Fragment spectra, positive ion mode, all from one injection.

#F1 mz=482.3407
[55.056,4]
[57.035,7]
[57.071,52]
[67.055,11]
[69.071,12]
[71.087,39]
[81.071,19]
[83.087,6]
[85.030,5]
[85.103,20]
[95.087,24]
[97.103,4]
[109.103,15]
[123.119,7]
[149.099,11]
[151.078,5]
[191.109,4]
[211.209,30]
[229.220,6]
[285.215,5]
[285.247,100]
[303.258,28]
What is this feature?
By mass alone: 81.071 C6H9+, 71.087 C5H11+, 69.071 C5H9+, 67.055 C5H7+, 57.071 C4H9+, 57.035 C3H5O+. Retention 7.5 min.

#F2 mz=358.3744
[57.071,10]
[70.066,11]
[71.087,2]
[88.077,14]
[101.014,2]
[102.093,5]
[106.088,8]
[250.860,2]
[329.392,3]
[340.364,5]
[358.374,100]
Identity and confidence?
Mass differences fit H2O to 340.364. By mass alone: 71.087 C5H11+, 70.066 C4H8N+, 57.071 C4H9+. Retention 7.4 min.

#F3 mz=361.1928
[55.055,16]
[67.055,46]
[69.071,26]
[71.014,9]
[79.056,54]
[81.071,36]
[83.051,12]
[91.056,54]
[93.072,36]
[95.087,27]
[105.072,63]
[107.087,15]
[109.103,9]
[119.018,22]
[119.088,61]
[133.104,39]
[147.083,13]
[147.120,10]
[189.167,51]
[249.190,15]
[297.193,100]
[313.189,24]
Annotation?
Mass differences fit CH4S to 313.189. By mass alone: 83.051 C5H7O+, 81.071 C6H9+, 79.056 C6H7+, 71.014 C3H3O2+, 69.071 C5H9+, 67.055 C5H7+, 55.055 C4H7+. Retention 7.3 min.

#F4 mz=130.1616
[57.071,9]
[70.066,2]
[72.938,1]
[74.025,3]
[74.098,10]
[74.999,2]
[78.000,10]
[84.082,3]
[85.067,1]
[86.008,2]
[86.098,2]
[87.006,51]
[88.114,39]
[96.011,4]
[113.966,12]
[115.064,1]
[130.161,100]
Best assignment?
Mass differences fit C3H6 to 88.114, C4H8 to 74.098. By mass alone: 74.098 C4H12N+, 57.071 C4H9+. Retention 7.4 min.

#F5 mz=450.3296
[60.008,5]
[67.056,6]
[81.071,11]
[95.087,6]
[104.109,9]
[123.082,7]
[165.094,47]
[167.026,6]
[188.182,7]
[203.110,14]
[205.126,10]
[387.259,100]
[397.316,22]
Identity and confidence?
By mass alone: 123.082 C8H11O+, 81.071 C6H9+, 67.056 C5H7+. Retention 7.3 min.

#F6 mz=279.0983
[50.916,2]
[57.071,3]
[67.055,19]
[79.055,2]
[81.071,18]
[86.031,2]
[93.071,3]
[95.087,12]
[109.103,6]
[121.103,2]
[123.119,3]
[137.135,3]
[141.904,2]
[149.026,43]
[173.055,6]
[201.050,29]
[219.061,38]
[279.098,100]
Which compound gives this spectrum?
Mass differences fit C6H6 to 201.050. By mass alone: 173.055 C6H9N2O4+, 93.071 C7H9+, 81.071 C6H9+, 79.055 C6H7+, 67.055 C5H7+, 57.071 C4H9+. Retention 7.5 min.

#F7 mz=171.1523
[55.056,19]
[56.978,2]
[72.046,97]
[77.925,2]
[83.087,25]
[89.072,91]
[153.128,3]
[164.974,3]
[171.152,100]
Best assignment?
By mass alone: 83.087 C6H11+, 72.046 C3H6NO+, 55.056 C4H7+. Retention 7.4 min.

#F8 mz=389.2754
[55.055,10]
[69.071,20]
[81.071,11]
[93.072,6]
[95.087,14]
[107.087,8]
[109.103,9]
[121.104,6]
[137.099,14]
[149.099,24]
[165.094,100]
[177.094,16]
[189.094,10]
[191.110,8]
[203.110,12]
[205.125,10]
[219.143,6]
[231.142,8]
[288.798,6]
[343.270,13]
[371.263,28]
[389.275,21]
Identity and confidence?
Mass differences fit H2O to 371.263, CH2O2 to 343.270. By mass alone: 81.071 C6H9+, 69.071 C5H9+, 55.055 C4H7+. Retention 7.5 min.

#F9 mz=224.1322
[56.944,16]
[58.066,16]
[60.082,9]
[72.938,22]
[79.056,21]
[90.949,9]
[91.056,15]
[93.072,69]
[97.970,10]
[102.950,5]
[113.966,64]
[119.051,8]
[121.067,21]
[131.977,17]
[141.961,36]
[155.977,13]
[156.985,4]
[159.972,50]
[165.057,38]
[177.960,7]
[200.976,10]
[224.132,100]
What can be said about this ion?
Mass differences fit C3H9N to 165.057. By mass alone: 60.082 C3H10N+, 58.066 C3H8N+. Retention 7.5 min.

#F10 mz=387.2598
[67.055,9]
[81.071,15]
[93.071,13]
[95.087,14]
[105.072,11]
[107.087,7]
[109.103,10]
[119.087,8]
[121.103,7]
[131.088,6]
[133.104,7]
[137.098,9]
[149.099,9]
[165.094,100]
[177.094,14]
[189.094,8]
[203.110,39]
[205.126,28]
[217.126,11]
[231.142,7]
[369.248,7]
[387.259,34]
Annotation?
By mass alone: 81.071 C6H9+, 67.055 C5H7+. Retention 7.3 min.

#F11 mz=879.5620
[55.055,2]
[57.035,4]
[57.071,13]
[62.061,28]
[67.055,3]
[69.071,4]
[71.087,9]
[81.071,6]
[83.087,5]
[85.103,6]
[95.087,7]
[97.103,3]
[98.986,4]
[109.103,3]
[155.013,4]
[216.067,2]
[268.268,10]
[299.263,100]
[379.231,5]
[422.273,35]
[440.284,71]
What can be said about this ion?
Possibly a dimer of the ion at 440.284. By mass alone: 81.071 C6H9+, 71.087 C5H11+, 62.061 C2H8NO+, 57.071 C4H9+. Retention 7.3 min.

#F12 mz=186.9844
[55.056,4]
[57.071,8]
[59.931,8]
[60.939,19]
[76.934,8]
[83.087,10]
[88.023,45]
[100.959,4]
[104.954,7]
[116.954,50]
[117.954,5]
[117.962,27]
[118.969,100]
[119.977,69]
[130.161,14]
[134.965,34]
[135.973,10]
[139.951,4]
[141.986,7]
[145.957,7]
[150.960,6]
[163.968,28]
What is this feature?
Reads as inorganic or metal-containing ion. Retention 7.3 min.

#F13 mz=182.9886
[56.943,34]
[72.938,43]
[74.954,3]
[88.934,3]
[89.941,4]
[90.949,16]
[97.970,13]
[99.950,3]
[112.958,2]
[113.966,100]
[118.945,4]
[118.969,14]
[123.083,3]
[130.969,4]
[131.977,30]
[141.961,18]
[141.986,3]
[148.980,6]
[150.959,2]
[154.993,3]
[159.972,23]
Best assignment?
Reads as inorganic or metal-containing ion. Retention 7.4 min.

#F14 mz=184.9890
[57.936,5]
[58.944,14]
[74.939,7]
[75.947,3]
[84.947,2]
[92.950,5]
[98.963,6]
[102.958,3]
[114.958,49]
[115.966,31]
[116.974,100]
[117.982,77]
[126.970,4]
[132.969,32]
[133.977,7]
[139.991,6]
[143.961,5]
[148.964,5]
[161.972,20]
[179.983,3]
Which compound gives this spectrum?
Reads as inorganic or metal-containing ion. Retention 7.2 min.

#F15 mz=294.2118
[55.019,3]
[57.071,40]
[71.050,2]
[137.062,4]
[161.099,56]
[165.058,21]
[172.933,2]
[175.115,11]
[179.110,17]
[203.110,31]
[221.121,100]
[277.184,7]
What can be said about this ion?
By mass alone: 57.071 C4H9+. Candidate ion formulas, none certain: C14H32NO3S+ (score 0.09, explains 86%). Retention 7.5 min.

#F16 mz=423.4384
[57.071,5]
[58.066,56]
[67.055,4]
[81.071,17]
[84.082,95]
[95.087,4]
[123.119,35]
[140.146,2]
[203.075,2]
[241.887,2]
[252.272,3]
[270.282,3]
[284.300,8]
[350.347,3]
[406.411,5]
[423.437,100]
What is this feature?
By mass alone: 84.082 C5H10N+, 81.071 C6H9+, 58.066 C3H8N+. Retention 7.5 min.

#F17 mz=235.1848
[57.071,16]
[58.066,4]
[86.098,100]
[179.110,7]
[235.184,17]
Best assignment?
By mass alone: 86.098 C5H12N+, 57.071 C4H9+. Candidate ion formulas, none certain: C11H27N2OS+ (score 0.26, explains 81%). Retention 7.5 min.

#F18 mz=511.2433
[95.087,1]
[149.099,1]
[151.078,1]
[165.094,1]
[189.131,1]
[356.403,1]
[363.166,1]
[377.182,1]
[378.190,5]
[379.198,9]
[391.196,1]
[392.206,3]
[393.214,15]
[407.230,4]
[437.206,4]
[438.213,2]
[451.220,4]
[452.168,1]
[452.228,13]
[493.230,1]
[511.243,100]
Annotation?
Mass differences fit C2H4O2 to 451.220, C5H8O4 to 379.198. Candidate ion formulas, none certain: C32H35N2O2S+ (score 0.11, explains 95%). Retention 7.5 min.

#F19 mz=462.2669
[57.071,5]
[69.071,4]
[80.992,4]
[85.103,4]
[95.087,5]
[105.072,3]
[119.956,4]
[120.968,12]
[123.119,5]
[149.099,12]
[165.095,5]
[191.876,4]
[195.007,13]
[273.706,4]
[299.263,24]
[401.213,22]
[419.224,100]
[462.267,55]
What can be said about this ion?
By mass alone: 95.087 C7H11+, 57.071 C4H9+. Candidate ion formulas, none certain: C26H40NO4S+ (score 0.33, explains 70%). Retention 7.3 min.

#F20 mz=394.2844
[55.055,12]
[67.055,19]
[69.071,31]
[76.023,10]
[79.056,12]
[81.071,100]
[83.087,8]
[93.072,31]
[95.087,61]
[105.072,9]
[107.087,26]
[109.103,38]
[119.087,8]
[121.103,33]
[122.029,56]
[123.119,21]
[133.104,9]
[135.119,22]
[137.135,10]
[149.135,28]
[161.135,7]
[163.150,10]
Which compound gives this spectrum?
By mass alone: 83.087 C6H11+, 81.071 C6H9+, 79.056 C6H7+, 69.071 C5H9+, 67.055 C5H7+, 55.055 C4H7+. Retention 7.4 min.

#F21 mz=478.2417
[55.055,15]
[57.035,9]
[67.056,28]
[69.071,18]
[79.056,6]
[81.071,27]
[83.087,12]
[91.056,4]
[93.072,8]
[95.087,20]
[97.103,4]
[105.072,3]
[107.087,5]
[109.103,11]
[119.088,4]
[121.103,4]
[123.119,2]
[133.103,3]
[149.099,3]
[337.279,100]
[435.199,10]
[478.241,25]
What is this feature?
By mass alone: 83.087 C6H11+, 81.071 C6H9+, 69.071 C5H9+, 67.056 C5H7+, 57.035 C3H5O+, 55.055 C4H7+. Retention 7.3 min.

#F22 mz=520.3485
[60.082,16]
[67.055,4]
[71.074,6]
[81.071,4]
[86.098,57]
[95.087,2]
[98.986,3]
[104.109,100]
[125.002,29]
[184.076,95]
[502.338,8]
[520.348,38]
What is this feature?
By mass alone: 86.098 C5H12N+, 60.082 C3H10N+. Retention 7.4 min.

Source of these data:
Sample origin: Mus musculus
Mass spectrometer: Q Exactive
Dataset: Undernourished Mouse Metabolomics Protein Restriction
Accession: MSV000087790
